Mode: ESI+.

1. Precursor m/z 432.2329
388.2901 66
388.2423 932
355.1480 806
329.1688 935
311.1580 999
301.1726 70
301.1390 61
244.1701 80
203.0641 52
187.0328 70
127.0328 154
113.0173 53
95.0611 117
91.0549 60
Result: Tentative composition C23H34N3O3S+. This scan alone may not settle the call. Confidence 0.63. Elutes at 4.7 min.
Peaks: m/z 388.2423 C22H34N3OS+ (CO2 lost); m/z 355.1480 C20H23N2O2S+ (C3H11NO lost); m/z 329.1688 C19H25N2OS+; m/z 311.1580 C19H23N2S+; m/z 301.1390 C17H21N2OS+; m/z 244.1701 C16H22NO+; m/z 203.0641 C11H11N2S+; m/z 187.0328 C10H7N2S+; m/z 127.0328 C5H7N2S+; m/z 113.0173 C4H5N2S+; m/z 95.0611 C5H7N2+; m/z 91.0549 C7H7+

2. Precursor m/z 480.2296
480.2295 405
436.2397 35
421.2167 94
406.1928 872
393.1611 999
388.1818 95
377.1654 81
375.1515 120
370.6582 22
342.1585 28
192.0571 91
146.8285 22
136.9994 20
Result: Tentative composition C23H36NaO9+. The selected precursor is its M+1 isotope peak. Elutes at 4.9 min.

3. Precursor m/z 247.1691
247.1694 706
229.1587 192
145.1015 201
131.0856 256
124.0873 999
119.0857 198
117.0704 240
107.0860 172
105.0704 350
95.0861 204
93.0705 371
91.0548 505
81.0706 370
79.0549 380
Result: Composition C16H23O2+; not identified further. Confidence 0.99. Elutes at 4.5 min.
Peaks: m/z 247.1694 C16H23O2+ (precursor); m/z 229.1587 C16H21O+ (H2O lost); m/z 145.1015 C11H13+; m/z 131.0856 C10H11+; m/z 119.0857 C9H11+; m/z 117.0704 C9H9+; m/z 107.0860 C8H11+; m/z 105.0704 C8H9+; m/z 95.0861 C7H11+; m/z 93.0705 C7H9+; m/z 91.0548 C7H7+; m/z 81.0706 C6H9+; m/z 79.0549 C6H7+

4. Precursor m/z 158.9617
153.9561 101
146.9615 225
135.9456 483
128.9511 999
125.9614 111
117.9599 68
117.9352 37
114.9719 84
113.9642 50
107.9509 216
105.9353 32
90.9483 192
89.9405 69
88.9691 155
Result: Likely inorganic or metal-containing ion. Confidence 0.80. Elutes at 3.6 min.

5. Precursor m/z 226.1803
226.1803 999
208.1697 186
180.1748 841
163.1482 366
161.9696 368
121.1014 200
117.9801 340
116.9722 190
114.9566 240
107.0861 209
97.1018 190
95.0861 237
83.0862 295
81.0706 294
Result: Tentative composition C13H24NO2+. Confidence 0.81. Elutes at 4.3 min.
Peaks: m/z 226.1803 C13H24NO2+ (precursor); m/z 208.1697 C13H22NO+ (H2O lost); m/z 180.1748 C12H22N+ (CH2O2 lost); m/z 163.1482 C12H19+ (CH5NO2 lost); m/z 121.1014 C9H13+; m/z 107.0861 C8H11+; m/z 97.1018 C7H13+; m/z 95.0861 C7H11+; m/z 83.0862 C6H11+; m/z 81.0706 C6H9+
Structure candidates for C13H25NO3 [M+H-H2O]+, most likely first: 13-amino-13-oxotridecanoic acid, NC(=O)CCCCCCCCCCCC(=O)O (in silico) (0.11); other (0.89)

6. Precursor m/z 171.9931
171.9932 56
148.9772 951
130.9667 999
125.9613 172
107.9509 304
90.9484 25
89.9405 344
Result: Likely inorganic or metal-containing ion. Confidence 0.80. Elutes at 3.5 min.

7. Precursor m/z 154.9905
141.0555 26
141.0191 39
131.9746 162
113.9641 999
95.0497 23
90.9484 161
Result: Likely iron adduct ion: FeC4H7N2O+. Confidence 0.86. Elutes at 3.2 min.

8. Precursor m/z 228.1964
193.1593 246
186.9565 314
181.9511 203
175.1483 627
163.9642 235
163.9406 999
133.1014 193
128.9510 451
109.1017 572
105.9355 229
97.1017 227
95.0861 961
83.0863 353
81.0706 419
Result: Composition C13H26NO2+; not identified further. Confidence 1.00. Elutes at 4.7 min.
Peaks: m/z 193.1593 C13H21O+ (H2O + NH3 lost); m/z 175.1483 C13H19+ (2 H2O + NH3 lost); m/z 133.1014 C10H13+ (C3H13NO2 lost); m/z 109.1017 C8H13+; m/z 97.1017 C7H13+; m/z 95.0861 C7H11+; m/z 83.0863 C6H11+; m/z 81.0706 C6H9+

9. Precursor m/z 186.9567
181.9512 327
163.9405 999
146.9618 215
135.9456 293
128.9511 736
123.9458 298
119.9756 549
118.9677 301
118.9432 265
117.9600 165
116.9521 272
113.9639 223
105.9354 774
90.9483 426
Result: Likely inorganic or metal-containing ion. Confidence 0.80. Elutes at 3.4 min.

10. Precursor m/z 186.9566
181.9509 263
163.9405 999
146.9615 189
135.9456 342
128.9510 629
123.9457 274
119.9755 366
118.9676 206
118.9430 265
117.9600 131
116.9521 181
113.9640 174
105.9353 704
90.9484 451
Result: Likely inorganic or metal-containing ion. Confidence 0.80. Elutes at 2.9 min.

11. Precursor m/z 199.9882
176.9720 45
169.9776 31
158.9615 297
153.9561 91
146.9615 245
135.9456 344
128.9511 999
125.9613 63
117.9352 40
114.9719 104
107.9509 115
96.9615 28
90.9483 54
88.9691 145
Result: Likely inorganic or metal-containing ion. Confidence 0.80. Elutes at 4.0 min.

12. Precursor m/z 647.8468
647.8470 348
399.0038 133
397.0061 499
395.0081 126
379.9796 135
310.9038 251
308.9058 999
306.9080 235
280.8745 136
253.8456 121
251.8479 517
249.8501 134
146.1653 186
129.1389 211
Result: Likely inorganic or metal-containing ion. Confidence 0.80. Elutes at 4.0 min.

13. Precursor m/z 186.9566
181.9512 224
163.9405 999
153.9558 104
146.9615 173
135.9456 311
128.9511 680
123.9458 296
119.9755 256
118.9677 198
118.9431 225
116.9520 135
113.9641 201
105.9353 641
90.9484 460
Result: Likely inorganic or metal-containing ion. Confidence 0.80. Elutes at 2.5 min.

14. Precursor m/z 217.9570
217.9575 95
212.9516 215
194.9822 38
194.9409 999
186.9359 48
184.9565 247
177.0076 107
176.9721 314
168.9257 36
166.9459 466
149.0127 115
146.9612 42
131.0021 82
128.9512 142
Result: Likely inorganic or metal-containing ion. Confidence 0.80. Elutes at 2.6 min.

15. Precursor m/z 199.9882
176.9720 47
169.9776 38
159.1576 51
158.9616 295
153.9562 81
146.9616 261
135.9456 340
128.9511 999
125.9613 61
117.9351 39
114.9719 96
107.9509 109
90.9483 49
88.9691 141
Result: Likely inorganic or metal-containing ion. Confidence 0.80. Elutes at 4.8 min.

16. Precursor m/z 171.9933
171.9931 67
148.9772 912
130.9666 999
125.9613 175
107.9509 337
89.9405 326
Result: Likely inorganic or metal-containing ion. Confidence 0.80. Elutes at 4.4 min.

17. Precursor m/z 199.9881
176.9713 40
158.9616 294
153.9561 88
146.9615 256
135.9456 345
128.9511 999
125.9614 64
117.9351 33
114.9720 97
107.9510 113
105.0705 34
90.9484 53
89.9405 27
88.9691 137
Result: Likely inorganic or metal-containing ion. Confidence 0.80. Elutes at 2.8 min.

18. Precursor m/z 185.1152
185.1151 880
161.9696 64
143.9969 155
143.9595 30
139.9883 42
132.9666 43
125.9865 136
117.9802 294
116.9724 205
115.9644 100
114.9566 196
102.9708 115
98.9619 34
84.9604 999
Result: Likely inorganic or metal-containing ion. Confidence 0.80. Elutes at 2.7 min.

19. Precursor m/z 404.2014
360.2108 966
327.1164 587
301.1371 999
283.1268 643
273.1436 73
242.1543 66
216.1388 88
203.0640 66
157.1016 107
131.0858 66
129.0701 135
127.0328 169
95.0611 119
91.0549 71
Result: Ranked ion formulas (unconfirmed): C21H30N3O3S+ (100% of fragment height). Elutes at 4.2 min.

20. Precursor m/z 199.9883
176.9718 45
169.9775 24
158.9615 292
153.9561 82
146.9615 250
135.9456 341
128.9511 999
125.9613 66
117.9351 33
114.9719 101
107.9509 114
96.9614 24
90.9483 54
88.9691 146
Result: Likely inorganic or metal-containing ion. Confidence 0.80. Elutes at 3.3 min.

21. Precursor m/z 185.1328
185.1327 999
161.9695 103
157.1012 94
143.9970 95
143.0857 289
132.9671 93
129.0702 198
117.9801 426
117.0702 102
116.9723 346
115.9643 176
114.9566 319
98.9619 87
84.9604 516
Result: Composition C14H17+; not identified further. May be an in-source fragment. Some main peaks are unassigned, so the spectrum may be mixed. Elutes at 4.4 min.

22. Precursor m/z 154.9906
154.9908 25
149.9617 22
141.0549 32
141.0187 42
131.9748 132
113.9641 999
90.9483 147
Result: Likely iron adduct ion: FeC4H7N2O+. Confidence 0.86. Elutes at 3.8 min.

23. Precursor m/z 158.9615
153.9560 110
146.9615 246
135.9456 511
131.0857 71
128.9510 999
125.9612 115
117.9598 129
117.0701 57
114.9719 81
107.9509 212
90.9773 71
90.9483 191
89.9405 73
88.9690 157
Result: Likely inorganic or metal-containing ion. Confidence 0.80. Elutes at 4.3 min.

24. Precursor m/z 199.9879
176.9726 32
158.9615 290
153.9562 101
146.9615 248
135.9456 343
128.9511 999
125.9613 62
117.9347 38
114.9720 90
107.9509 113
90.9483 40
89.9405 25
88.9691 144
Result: Likely inorganic or metal-containing ion. Confidence 0.80. Elutes at 2.2 min.

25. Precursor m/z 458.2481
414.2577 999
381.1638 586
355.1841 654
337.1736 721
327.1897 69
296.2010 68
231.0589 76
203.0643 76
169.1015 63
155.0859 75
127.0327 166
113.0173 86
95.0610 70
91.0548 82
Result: Ranked ion formulas (unconfirmed): C25H36N3O3S+ (100% of fragment height). Top candidate: [M+H]+ of C25H35N3O3S. If C25H36N3O3S+: fragments: 414.2577 C24H36N3OS+, 381.1638 C22H25N2O2S+, 355.1841 C21H27N2OS+, 337.1736 C21H25N2S+, 327.1897 C20H27N2S+, 231.0589 C12H11N2OS+, 203.0643 C11H11N2S+, 169.1015 C13H13+, 155.0859 C12H11+, 127.0327 C5H7N2S+, 113.0173 C4H5N2S+, 95.0610 C5H7N2+, 91.0548 C7H7+. Elutes at 4.8 min.

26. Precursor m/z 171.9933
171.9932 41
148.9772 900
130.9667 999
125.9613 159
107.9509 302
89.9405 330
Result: Likely inorganic or metal-containing ion. Confidence 0.80. Elutes at 3.2 min.

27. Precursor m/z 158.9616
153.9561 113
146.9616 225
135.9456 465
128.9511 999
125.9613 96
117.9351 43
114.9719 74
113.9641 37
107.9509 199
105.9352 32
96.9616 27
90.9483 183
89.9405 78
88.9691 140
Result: Likely inorganic or metal-containing ion. Confidence 0.80. Elutes at 2.3 min.

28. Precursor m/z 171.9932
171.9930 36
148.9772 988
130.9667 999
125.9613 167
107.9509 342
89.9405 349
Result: Likely inorganic or metal-containing ion. Confidence 0.80. Elutes at 2.5 min.

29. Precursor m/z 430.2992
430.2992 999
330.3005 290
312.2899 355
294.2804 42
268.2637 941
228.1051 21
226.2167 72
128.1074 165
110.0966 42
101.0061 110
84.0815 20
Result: Ranked ion formulas (unconfirmed): C23H44NO4S+ (94% of fragment height). Top candidate: [M+H]+ of C23H43NO4S. If C23H44NO4S+: peaks explained: 330.3005 C19H40NO3+, 312.2899 C19H38NO2+, 294.2804 C19H36NO+, 268.2637 C17H34NO+, 226.2167 C14H28NO+, 128.1074 C7H14NO+, 110.0966 C7H12N+, 101.0061 C4H5OS+. Elutes at 4.4 min.

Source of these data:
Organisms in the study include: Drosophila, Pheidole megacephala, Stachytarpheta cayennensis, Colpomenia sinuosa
Acquired on: Q Exactive
Extract: methanol-water (4:1)
Latitude and longitude as deposited: 21.64 N, 158.07 W
Material: insect
Method: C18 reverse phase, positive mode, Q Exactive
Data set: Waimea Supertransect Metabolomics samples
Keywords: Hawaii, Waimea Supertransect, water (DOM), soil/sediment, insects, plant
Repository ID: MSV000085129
